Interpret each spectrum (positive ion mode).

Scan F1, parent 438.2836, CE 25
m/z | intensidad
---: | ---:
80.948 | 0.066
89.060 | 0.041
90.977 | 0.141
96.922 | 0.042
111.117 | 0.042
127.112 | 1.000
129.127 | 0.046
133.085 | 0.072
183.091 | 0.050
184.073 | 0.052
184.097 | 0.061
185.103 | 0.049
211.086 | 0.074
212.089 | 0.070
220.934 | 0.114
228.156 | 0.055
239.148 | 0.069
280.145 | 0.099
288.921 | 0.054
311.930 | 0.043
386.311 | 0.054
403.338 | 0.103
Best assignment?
Ion C24H40NO6+, likely [M+NH4]+ of C24H36O6; structure open. Another ion of the same compound would help confirm this. (p = 0.87). Elutes at 1.3 min.
Annotated peaks: 111.117: C8H15+; 127.112: C8H15O+; 129.127: C8H17O+; 184.097: C9H14NO3+

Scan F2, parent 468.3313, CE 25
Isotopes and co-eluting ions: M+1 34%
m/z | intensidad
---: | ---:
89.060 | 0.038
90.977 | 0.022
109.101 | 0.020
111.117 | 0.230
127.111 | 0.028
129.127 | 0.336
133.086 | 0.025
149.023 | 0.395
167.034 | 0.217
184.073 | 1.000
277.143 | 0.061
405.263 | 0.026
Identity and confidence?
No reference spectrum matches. No formula scored well. Fragments with one fitting formula: 149.023 C8H5O3+, 129.127 C8H17O+, 111.117 C8H15+. Elutes at 1.3 min.

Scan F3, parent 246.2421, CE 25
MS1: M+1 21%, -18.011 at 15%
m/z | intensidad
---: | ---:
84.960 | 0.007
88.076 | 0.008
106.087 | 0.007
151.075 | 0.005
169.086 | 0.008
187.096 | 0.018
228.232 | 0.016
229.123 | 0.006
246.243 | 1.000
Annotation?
Best ion formula, uncertain: C14H32NO2+. Elutes at 1.3 min.

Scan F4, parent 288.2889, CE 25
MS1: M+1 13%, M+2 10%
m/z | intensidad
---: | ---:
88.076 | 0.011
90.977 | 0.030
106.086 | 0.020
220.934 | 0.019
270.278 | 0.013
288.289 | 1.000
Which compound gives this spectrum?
Best ion formula, uncertain: C17H38NO2+. Elutes at 1.3 min.

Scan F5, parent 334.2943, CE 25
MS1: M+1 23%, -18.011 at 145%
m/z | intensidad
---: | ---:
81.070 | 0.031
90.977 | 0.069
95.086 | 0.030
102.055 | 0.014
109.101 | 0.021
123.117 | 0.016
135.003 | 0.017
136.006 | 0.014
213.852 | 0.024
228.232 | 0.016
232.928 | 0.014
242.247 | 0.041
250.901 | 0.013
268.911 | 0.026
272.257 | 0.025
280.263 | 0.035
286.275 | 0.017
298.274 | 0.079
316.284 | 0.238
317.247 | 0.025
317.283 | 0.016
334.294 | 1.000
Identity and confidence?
Ion C18H40NO4+, likely [M+H]+ of C18H39NO4; structure open. (p = 0.76). Elutes at 1.3 min.
Annotated peaks: 81.070: C6H9+; 95.086: C7H11+; 102.055: C4H8NO2+; 109.101: C8H13+; 123.117: C9H15+; 228.232: C14H30NO+; 280.263: C18H34NO+ (loss of 3 H2O); 298.274: C18H36NO2+ (loss of 2 H2O); 316.284: C18H38NO3+ (loss of H2O); 334.294: C18H40NO4+ precursor

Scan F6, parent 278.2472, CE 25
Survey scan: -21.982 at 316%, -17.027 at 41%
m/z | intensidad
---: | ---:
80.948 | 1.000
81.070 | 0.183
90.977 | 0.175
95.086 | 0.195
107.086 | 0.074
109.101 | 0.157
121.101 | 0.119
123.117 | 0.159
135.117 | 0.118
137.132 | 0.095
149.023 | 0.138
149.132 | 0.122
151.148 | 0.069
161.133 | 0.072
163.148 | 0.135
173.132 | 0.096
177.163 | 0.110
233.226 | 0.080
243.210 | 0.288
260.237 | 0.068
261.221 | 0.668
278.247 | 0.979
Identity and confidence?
Composition C18H32NO+; not identified further. (p = 0.96). Elutes at 1.3 min.
Annotated peaks: 81.070: C6H9+; 95.086: C7H11+; 107.086: C8H11+; 109.101: C8H13+; 121.101: C9H13+; 123.117: C9H15+; 135.117: C10H15+; 137.132: C10H17+; 149.132: C11H17+; 151.148: C11H19+; 161.133: C12H17+; 163.148: C12H19+; 177.163: C13H21+; 233.226: C17H29+ (loss of CH3NO); 243.210: C18H27+ (loss of H2O + NH3); 260.237: C18H30N+ (loss of H2O); 261.221: C18H29O+ (loss of NH3); 278.247: C18H32NO+ precursor

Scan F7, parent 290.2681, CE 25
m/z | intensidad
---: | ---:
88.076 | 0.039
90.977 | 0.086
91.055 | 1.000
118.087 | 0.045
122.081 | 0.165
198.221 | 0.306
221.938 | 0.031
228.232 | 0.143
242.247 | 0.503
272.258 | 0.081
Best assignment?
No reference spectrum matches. Ranked ion formulas (unconfirmed): C16H36NO3+, score 0.95. Top candidate: [M+H]+ of C16H35NO3. Assuming C16H36NO3+: fragments: 272.258 C16H34NO2+, 242.247 C15H32NO+, 228.232 C14H30NO+, 198.221 C13H28N+, 122.081 C4H12NO3+, 118.087 C5H12NO2+, 91.055 C7H7+. The spectrum may be mixed. Elutes at 1.3 min.

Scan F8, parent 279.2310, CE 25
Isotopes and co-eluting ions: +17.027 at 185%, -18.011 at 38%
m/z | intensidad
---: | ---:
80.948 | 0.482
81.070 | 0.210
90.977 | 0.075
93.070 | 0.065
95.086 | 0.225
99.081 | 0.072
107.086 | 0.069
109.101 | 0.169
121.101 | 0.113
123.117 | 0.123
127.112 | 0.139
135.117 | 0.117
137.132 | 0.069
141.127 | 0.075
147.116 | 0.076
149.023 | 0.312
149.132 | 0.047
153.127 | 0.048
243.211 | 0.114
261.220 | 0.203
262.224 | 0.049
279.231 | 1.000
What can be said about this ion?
Composition C18H31O2+; not identified further. Class: Fatty Acyls. (p = 1.00). Elutes at 1.3 min.
Annotated peaks: 81.070: C6H9+; 93.070: C7H9+; 95.086: C7H11+; 99.081: C6H11O+; 107.086: C8H11+; 109.101: C8H13+; 121.101: C9H13+; 123.117: C9H15+; 127.112: C8H15O+; 135.117: C10H15+; 137.132: C10H17+; 141.127: C9H17O+; 147.116: C11H15+; 149.132: C11H17+; 153.127: C10H17O+; 243.211: C18H27+ (loss of 2 H2O); 279.231: C18H31O2+ precursor

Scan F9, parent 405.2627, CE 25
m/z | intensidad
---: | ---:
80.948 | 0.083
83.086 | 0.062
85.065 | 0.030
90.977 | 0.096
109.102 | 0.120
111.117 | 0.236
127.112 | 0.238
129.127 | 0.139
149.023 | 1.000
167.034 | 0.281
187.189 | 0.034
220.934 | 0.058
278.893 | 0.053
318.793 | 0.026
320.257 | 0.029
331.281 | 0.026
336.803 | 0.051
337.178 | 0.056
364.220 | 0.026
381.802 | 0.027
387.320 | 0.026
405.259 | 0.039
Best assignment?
Composition C24H37O5+; not identified further. A better scan would help confirm this. (p = 0.97). Elutes at 1.3 min.
Annotated peaks: 83.086: C6H11+; 109.102: C8H13+; 111.117: C8H15+; 127.112: C8H15O+; 129.127: C8H17O+; 149.023: C8H5O3+; 167.034: C8H7O4+

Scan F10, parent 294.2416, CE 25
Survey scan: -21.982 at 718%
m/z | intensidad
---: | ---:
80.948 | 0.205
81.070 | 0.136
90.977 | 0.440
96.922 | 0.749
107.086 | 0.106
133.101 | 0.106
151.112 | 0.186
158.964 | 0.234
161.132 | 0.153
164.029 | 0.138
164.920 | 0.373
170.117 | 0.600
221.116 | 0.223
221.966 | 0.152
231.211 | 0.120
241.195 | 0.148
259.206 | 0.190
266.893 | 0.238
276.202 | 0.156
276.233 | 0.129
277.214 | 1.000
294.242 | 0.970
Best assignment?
Composition C18H32NO2+; not identified further. A better scan would help confirm this. Elutes at 1.3 min.

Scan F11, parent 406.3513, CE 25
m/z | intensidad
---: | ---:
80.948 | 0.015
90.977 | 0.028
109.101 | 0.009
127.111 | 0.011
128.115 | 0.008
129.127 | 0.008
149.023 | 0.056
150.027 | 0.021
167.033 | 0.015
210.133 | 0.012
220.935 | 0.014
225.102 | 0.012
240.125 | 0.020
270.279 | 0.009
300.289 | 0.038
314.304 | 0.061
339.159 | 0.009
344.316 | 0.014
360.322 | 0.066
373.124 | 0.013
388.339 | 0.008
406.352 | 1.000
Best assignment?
Best ion formula, uncertain: C22H48NO5+. Elutes at 1.3 min.

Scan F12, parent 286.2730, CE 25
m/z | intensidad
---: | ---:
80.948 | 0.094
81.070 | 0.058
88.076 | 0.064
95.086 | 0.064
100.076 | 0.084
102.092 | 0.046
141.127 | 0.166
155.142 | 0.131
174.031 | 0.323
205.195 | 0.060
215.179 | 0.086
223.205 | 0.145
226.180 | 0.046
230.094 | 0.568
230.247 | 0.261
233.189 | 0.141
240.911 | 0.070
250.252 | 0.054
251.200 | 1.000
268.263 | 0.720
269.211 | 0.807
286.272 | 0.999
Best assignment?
Composition C17H36NO2+; not identified further. A better scan would help confirm this. The spectrum may be mixed. Elutes at 1.3 min.

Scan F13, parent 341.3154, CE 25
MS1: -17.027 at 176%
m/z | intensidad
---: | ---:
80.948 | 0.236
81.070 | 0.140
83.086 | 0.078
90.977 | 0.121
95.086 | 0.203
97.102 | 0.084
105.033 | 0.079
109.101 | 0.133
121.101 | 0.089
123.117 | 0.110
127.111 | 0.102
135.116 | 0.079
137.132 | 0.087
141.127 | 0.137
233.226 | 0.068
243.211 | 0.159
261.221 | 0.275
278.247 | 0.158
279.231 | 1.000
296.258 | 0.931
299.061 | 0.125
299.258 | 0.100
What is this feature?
Best ion formula, uncertain: C20H41N2O2+. Another ion of the same compound would help confirm this. Elutes at 1.3 min.

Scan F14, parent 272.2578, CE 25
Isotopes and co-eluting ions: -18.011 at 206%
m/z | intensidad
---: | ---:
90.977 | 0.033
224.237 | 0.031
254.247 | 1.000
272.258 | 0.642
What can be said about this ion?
Ion C16H34NO2+, likely [M+H]+ of C16H33NO2; structure open. (p = 0.78). Elutes at 1.4 min.
Chance of each structure for C16H33NO2 [M+H]+: CCCCCCCCCCCCN1CCOC(O)C1 (in silico): 11%; none of these: 89%
Annotated peaks: 254.247: C16H32NO+ (loss of H2O); 272.258: C16H34NO2+ precursor

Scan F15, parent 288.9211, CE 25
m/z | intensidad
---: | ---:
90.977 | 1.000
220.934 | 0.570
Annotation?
Likely inorganic or metal-containing ion. (p = 0.65). Elutes at 1.4 min.

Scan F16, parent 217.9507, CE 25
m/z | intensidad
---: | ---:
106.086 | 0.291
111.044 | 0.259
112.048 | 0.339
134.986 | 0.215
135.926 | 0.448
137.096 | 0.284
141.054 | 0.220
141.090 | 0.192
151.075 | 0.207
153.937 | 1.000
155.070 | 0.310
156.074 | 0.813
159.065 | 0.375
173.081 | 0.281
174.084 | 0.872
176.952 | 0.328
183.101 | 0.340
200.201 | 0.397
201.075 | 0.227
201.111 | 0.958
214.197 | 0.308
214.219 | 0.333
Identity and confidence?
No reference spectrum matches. No formula scored well. Elutes at 1.4 min.

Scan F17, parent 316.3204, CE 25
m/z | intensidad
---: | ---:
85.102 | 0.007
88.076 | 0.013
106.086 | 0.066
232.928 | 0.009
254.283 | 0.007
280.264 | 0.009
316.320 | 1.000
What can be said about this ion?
Best ion formula, uncertain: C19H42NO2+. (p = 0.77). Elutes at 1.4 min.
Annotated peaks: 85.102: C6H13+; 316.320: C19H42NO2+ precursor

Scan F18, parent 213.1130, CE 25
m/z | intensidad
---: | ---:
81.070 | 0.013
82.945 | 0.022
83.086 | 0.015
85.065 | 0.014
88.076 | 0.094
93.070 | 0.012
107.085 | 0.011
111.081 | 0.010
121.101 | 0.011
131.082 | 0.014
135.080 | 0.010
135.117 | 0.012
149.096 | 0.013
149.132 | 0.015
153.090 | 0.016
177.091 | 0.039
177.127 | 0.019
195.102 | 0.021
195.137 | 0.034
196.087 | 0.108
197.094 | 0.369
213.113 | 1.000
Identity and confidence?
Ion C12H13N4+, likely [M+H]+ of C12H12N4; structure open. (p = 0.86). Elutes at 1.4 min.
Chance of each structure for C12H12N4 [M+H]+: carbazole-3,6,9-triamine, Nc1ccc2c(c1)c1cc(N)ccc1n2N: 12%; carbazole-2,7,9-triamine, Nc1ccc2c3ccc(N)cc3n(N)c2c1: 10%; 5,10-dihydrophenazine-2,8-diamine, Nc1ccc2c(c1)Nc1cc(N)ccc1N2: 5%; biphenylene-2,3,6,7-tetramine, Nc1cc2c(cc1N)-c1cc(N)c(N)cc1-2: 5%; none of these: 68%
Annotated peaks: 196.087: C12H10N3+ (loss of NH3); 197.094: C12H11N3+•; 213.113: C12H13N4+ precursor

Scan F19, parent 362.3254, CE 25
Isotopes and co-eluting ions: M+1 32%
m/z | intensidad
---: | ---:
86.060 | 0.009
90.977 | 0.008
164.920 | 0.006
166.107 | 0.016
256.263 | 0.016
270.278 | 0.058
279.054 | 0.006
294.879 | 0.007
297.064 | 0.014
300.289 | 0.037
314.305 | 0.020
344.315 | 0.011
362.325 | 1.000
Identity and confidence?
Best ion formula, uncertain: C20H44NO4+. (p = 0.60). Elutes at 1.4 min.
Chance of each structure: 3-[2,3-dihydroxypropyl(tetradecyl)amino]propane-1,2-diol, CCCCCCCCCCCCCCN(CC(O)CO)CC(O)CO as [M+H]+: 8%; CCCCCCCCCCCCCC[N+](CO)(CCO)CC(O)CO as [M]+ (in silico): 6%; CCCCCCCCCCCCCC[N+](CCO)(CCO)CC(O)O as [M]+ (in silico): 5%; none of these: 81%
Annotated peaks: 86.060: C4H8NO+; 166.107: C6H16NO4+; 256.263: C16H34NO+; 270.278: C17H36NO+ (loss of C3H8O3); 300.289: C18H38NO2+ (loss of C2H6O2); 314.305: C19H40NO2+ (loss of CH4O2); 362.325: C20H44NO4+ precursor

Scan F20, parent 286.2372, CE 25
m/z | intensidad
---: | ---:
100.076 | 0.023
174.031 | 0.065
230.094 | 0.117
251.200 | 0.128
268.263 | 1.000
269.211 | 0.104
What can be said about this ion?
Best ion formula, uncertain: C16H32NO3+. The spectrum may be mixed. Elutes at 1.4 min.

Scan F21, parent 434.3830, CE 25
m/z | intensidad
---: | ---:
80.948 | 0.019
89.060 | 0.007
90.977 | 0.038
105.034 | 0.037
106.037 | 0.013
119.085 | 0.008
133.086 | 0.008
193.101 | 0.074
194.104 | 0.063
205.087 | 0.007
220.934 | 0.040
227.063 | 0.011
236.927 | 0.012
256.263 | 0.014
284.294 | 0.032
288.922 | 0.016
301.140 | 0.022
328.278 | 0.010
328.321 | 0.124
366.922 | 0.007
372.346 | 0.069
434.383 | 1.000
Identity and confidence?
Composition C24H52NO5+; not identified further. A better scan would help confirm this. Elutes at 1.4 min.

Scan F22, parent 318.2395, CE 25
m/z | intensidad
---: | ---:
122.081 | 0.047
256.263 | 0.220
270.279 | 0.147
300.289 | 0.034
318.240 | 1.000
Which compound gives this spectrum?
Composition C18H33NNaO2+; not identified further. Another ion of the same compound would help confirm this. The spectrum may be mixed. Elutes at 1.4 min.

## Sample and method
Species: Homo sapiens
MS platform: ABI Sciex 6600 TripleTOF
Study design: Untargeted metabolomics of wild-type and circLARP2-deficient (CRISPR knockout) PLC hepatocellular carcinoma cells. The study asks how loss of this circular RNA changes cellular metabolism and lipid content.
Material: Cultured cells
Genotype: wild type
Strain: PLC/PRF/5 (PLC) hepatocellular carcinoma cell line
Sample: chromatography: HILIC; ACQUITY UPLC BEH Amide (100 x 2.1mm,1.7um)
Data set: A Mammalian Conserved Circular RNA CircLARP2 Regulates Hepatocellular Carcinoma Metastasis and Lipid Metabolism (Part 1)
